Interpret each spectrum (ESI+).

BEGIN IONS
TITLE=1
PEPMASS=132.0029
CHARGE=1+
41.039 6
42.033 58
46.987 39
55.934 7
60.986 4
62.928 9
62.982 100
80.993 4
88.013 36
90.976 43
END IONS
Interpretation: Likely inorganic or metal-containing ion. Estimated probability 0.80. It comes off at 254 s.

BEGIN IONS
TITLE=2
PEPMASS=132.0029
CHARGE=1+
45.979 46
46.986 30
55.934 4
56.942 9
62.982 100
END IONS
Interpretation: Likely inorganic or metal-containing ion. Estimated probability 0.80. It comes off at 255 s.

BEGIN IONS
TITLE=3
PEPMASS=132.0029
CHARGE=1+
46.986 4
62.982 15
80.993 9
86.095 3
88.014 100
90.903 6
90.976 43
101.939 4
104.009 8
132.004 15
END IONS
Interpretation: Likely inorganic or metal-containing ion. A better scan would help confirm this. Estimated probability 0.78. It comes off at 256 s.

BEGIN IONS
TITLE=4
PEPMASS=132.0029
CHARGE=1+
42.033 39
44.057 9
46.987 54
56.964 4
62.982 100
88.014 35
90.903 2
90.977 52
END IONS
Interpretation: Likely inorganic or metal-containing ion. Estimated probability 0.80. It comes off at 256 s.

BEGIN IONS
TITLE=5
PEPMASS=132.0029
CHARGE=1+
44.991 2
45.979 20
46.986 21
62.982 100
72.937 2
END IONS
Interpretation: Likely inorganic or metal-containing ion. Estimated probability 0.80. It comes off at 256 s.

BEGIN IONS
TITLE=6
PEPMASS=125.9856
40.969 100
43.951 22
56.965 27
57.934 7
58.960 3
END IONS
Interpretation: Likely inorganic or metal-containing ion. Estimated probability 0.80. It comes off at 256 s.

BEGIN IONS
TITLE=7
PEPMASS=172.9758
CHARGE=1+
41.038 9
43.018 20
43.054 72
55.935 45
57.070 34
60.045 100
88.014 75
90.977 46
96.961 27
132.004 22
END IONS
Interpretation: Likely inorganic or metal-containing ion. A better scan would help confirm this. Estimated probability 0.78. It comes off at 257 s.

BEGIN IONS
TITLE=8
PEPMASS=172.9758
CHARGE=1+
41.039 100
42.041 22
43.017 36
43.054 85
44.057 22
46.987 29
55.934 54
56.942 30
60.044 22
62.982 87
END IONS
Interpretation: Likely inorganic or metal-containing ion. A better scan would help confirm this. Estimated probability 0.78. It comes off at 257 s.

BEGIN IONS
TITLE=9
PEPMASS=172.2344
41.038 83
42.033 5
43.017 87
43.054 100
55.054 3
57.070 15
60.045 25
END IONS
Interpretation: Unknown. It comes off at 259 s.

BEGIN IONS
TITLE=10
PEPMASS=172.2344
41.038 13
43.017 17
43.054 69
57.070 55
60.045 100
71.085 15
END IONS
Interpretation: Unassigned. It comes off at 261 s.

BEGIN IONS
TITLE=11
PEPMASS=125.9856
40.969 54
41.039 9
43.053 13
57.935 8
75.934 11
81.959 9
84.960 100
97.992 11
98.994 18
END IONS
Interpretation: Likely inorganic or metal-containing ion. A better scan would help confirm this. Estimated probability 0.76. It comes off at 261 s.

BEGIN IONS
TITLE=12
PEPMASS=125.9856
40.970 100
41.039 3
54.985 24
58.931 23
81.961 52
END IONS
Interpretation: Likely inorganic or metal-containing ion. A better scan would help confirm this. Estimated probability 0.70. It comes off at 261 s.

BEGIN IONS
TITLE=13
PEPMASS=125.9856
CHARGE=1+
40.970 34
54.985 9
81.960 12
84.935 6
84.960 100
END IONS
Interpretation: Likely inorganic or metal-containing ion. Estimated probability 0.80. It comes off at 264 s.

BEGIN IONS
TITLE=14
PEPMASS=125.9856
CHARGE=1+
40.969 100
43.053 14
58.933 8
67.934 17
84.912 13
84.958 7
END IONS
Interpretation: Likely inorganic or metal-containing ion. Estimated probability 0.80. It comes off at 264 s.

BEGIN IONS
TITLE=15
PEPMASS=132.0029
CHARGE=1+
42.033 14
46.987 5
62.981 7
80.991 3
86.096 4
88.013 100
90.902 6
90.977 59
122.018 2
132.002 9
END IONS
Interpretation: Likely inorganic or metal-containing ion. A better scan would help confirm this. Estimated probability 0.78. It comes off at 264 s.

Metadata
Sample origin: Phaeobacter piscinae
Mass spectrometer: 6540 Q-TOF LC/MS
Strain: S26
Time: 17 h
Genome: PRJNA266107
Project: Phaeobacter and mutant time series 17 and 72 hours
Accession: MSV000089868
